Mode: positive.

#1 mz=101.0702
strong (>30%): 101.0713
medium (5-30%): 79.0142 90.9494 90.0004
Ion formula probably C4H9N2O+. RT = 10.0 min

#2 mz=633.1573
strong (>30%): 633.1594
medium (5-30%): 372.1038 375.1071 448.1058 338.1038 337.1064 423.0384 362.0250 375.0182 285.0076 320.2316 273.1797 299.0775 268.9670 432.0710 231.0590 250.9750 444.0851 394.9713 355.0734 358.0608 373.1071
Ranked ion formulas (unconfirmed): C26H34O16P+ 0.19. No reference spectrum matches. RT = 8.2 min

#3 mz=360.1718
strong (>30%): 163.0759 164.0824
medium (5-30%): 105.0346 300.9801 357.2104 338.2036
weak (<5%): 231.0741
Ranked ion formulas (unconfirmed): C21H27ClNO2+ 0.15. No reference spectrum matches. RT = 2.2 min

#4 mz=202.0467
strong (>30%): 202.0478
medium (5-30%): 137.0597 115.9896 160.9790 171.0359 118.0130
Ion formula probably C9H9NNaO3+. RT = 3.7 min

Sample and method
MS platform: maXis
Study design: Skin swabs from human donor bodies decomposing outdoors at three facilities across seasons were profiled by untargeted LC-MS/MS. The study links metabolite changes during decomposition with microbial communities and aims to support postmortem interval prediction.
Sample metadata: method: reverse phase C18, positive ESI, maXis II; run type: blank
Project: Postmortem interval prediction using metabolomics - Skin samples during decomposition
